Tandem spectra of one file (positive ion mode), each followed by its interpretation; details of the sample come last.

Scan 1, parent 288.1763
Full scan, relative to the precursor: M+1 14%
41.0377 17 (C3H5+); 43.0172 59 (C2H3O+); 45.0562 5; 46.0634 5 (C2H8N+); 57.0687 27 (C4H9+); 60.0804 24 (C3H10N+); 67.0553 5 (C5H7+); 85.0271 5 (C4H5O2+); 85.0633 100 (C5H9O+); 127.0732 6 (C7H11O2+); 128.0657 5; 145.0465 10; 229.1037 15 (C11H17O5+ (C3H9N lost)); 288.1754 40
Annotation: Ion formula probably C14H26NO5+. RT 6.0 min. Energy setting: 20.

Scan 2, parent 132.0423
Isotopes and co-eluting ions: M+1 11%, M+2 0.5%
41.0380 20; 50.0152 18; 51.0220 100 (C4H3+ (C4H3NO lost)); 53.0381 28; 77.0476 14; 89.0373 34 (C7H5+ (HNCO lost)); 93.0569 9; 126.9089 3; 132.0428 32 (C8H6NO+ (precursor))
Annotation: Composition C8H6NO+; not identified further. A better scan would help confirm this. RT 6.0 min. Energy setting: 20.
Ranked candidates for C8H5NO [M+H]+: Benzoyl cyanide, N#CC(=O)c1ccccc1, p=30% | something else, p=70%

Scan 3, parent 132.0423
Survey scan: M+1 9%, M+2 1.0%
49.9879 7; 51.0223 74 (C4H3+ (C4H3NO lost)); 53.0371 100; 72.0980 7; 76.0366 7; 78.0344 34 (C5H4N+ (C3H2O lost)); 115.1559 7; 132.0423 57 (C8H6NO+ (precursor))
Annotation: Composition C8H6NO+; not identified further. A better scan would help confirm this. RT 6.0 min. Energy setting: 20.
Ranked candidates for C8H5NO [M+H]+: Benzoyl cyanide, N#CC(=O)c1ccccc1, p=30% | something else, p=70%

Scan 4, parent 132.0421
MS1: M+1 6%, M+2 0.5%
50.9970 4; 51.0220 100 (C4H3+ (C4H3NO lost)); 53.0378 46; 56.9644 17; 63.0223 16 (C5H3+ (C3H3NO lost)); 63.9040 4; 66.0335 13 (C4H4N+ (C4H2O lost)); 66.9421 4; 77.0360 17; 118.0480 23
Annotation: Ion formula probably C8H6NO+. Another ion of the same compound would help confirm this. RT 6.0 min. Energy setting: 20.

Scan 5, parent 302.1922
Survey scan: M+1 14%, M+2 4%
41.0388 43 (C3H5+); 43.0173 62 (C2H3O+); 56.0496 52 (C3H6N+); 58.0648 43 (C3H8N+); 60.0801 40 (C3H10N+); 68.0567 39; 81.0686 100 (C6H9+); 83.0599 35; 84.0429 40 (C4H6NO+); 85.0285 70 (C4H5O2+); 130.0461 63; 137.0573 33 (C8H9O2+); 225.1085 37 (C12H17O4+ (C3H11NO lost)); 302.1931 73 (C15H28NO5+ (precursor))
Annotation: Ion formula probably C15H28NO5+. A better scan would help confirm this. RT 6.0 min. Energy setting: 20.

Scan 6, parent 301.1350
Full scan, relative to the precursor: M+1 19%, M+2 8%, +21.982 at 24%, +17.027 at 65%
41.0376 60 (C3H5+); 44.0488 94 (C2H6N+); 45.0336 69 (C2H5O+); 55.0535 60 (C4H7+); 60.0805 57 (C3H10N+); 81.0692 55 (C6H9+); 84.0440 60 (C4H6NO+); 85.0277 64 (C4H5O2+); 129.0636 45 (C5H9N2O2+); 130.0461 42; 137.0580 84 (C8H9O2+); 147.0741 44 (C5H11N2O3+); 154.0832 100; 155.0673 49 (C3H11N2O5+)
Annotation: Ion formula probably C13H21N2O6+. A better scan would help confirm this. RT 6.0 min. Energy setting: 20.

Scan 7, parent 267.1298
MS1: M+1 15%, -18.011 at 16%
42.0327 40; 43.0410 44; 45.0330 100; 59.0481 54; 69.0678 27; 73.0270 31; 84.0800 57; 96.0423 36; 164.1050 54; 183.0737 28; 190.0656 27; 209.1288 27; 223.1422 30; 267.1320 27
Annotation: Tentative formulas, best first: C13H19N2O4+, score 0.43. Neutral losses: CO2 to 223.1422. Low-mass fragments fit 84.0800 C5H10N+, 73.0270 C3H5O2+, 69.0678 C5H9+, 59.0481 C3H7O+, 45.0330 C2H5O+, 42.0327 C2H4N+. RT 6.0 min. Energy setting: 20.

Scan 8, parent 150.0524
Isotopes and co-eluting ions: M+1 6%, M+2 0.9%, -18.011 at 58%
51.0226 100 (C4H3+ (C4H5NO2 lost)); 53.0400 44 (C4H5+ (C4H3NO2 lost)); 121.0746 61; 124.0094 10; 132.0400 35
Annotation: Ion formula probably C8H8NO2+. A better scan would help confirm this. RT 6.0 min. Energy setting: 20.

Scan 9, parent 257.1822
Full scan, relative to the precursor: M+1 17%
42.0331 7 (C2H4N+); 43.0402 6; 45.0323 6 (C2H5O+); 53.0376 13 (C4H5+); 54.0328 9 (C3H4N+); 56.0493 8 (C3H6N+); 58.0642 57 (C3H8N+); 59.0507 5 (C3H7O+); 81.0439 8 (C4H5N2+); 122.0347 6; 193.0701 20; 211.0783 8; 211.1780 63 (C12H23N2O+ (CH2O2 lost)); 257.1825 100 (C13H25N2O3+ (precursor))
Annotation: Ion formula probably C13H25N2O3+. A better scan would help confirm this. RT 6.0 min. Energy setting: 20.

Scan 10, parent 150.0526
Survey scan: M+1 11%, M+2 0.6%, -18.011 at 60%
42.0336 51 (C2H4N+); 45.0324 50 (C2H5O+); 45.0660 9; 51.0217 12 (C4H3+ (C4H5NO2 lost)); 53.9970 58 (C2NO+ (C6H8O lost)); 77.0735 9; 87.8669 9; 104.0480 44 (C7H6N+ (CH2O2 lost)); 112.0388 39 (C5H6NO2+ (C3H2 lost)); 112.0572 25; 132.0423 100 (C8H6NO+ (H2O lost)); 150.0511 45
Annotation: Ion formula probably C8H8NO2+. A better scan would help confirm this. RT 6.0 min. Energy setting: 20.

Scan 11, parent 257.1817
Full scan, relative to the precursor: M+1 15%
41.0385 18 (C3H5+); 42.0329 28 (C2H4N+); 43.0171 20 (C2H3O+); 45.0326 12 (C2H5O+); 53.0380 20 (C4H5+); 54.0332 9 (C3H4N+); 55.0534 21 (C4H7+); 58.0634 51 (C3H8N+); 59.0477 13 (C3H7O+); 84.0784 10; 128.1034 14; 193.0698 19; 211.1781 75 (C12H23N2O+ (CH2O2 lost)); 257.1823 100 (C13H25N2O3+ (precursor))
Annotation: Ion formula probably C13H25N2O3+. A better scan would help confirm this. RT 6.0 min. Energy setting: 20.

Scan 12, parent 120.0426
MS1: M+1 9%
42.0328 8; 51.0225 6 (C4H3+ (C3H3NO lost)); 53.0013 1; 53.0403 6; 54.0320 2; 62.0130 4; 63.9706 1; 65.0377 100 (C5H5+ (C2HNO lost)); 65.9109 1; 66.0412 8; 67.0682 1; 92.0488 23 (C6H6N+ (CO lost)); 103.0768 1
Annotation: Ion C7H6NO+, likely [M+H]+ of C7H5NO; structure open. RT 6.0 min. Energy setting: 20.
Ranked candidates: Benzisoxazole, c1ccc2oncc2c1 as [M+H]+, p=9% | Benzoxazole, c1ccc2ocnc2c1 as [M+H]+, p=9% | Anthranil, c1ccc2nocc2c1 as [M+H]+, p=6% | 2-Aminobenzoic acid, Nc1ccccc1C(=O)O as [M+H-H2O]+, p=3% | something else, p=73%

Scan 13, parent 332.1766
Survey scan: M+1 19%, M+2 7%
43.0176 20 (C2H3O+); 54.0332 30 (C3H4N+); 55.0174 19 (C3H3O+); 55.0538 34 (C4H7+); 57.0335 22 (C3H5O+); 72.0801 75 (C4H10N+); 136.0371 25 (C7H6NO2+); 137.0423 18; 141.0094 87; 155.0497 24 (C11H7O+); 169.0044 65; 169.0932 22; 187.1066 100 (C8H15N2O3+); 201.0303 30
Annotation: Ion C14H26N3O6+, likely [M+H]+ of C14H25N3O6; structure open. RT 6.0 min. Energy setting: 20.

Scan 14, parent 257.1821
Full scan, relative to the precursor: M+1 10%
42.0332 23 (C2H4N+); 53.0380 15 (C4H5+); 54.0372 11; 58.0642 46 (C3H8N+); 66.0321 11 (C4H4N+); 68.0122 8 (C3H2NO+); 72.0787 10 (C4H10N+); 81.0440 12 (C4H5N2+); 84.0793 12 (C5H10N+); 137.0592 12 (C8H9O2+); 193.0695 62; 211.1776 53 (C12H23N2O+ (CH2O2 lost)); 212.1791 11; 257.1829 100 (C13H25N2O3+ (precursor))
Annotation: Ion formula probably C13H25N2O3+. A better scan would help confirm this. RT 6.0 min. Energy setting: 20.

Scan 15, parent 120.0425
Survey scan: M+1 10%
50.0155 6; 52.0163 5 (C3H2N+ (C4H4O lost)); 53.0427 5; 54.0093 6; 62.0144 5; 65.0379 100 (C5H5+ (C2HNO lost)); 66.0326 14 (C4H4N+ (C3H2O lost)); 66.0414 7; 77.0376 4; 92.0487 13 (C6H6N+ (CO lost)); 92.0562 6; 103.0531 3; 120.0426 4 (C7H6NO+ (precursor))
Annotation: Ion C7H6NO+, likely [M+H]+ of C7H5NO; structure open. RT 6.0 min. Energy setting: 20.
Ranked candidates: Benzisoxazole, c1ccc2oncc2c1 as [M+H]+, p=9% | Benzoxazole, c1ccc2ocnc2c1 as [M+H]+, p=9% | Anthranil, c1ccc2nocc2c1 as [M+H]+, p=6% | 2-Aminobenzoic acid, Nc1ccccc1C(=O)O as [M+H-H2O]+, p=3% | something else, p=73%

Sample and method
Organism or sample type: Homo sapiens
Instrument: Bruker TIMS tof MS
Preparation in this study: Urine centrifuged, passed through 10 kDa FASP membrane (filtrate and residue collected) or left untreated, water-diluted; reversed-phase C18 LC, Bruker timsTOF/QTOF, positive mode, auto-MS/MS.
Run details: material: urine; extract: FASP filtrate; factor: Metabolite peak Area; chromatography: Reversed phase; Bruker Intensity Solo 1.8 C18-2 (2.1 × 100 mm 1.8 μm 90 Å); sample source: Urine
Data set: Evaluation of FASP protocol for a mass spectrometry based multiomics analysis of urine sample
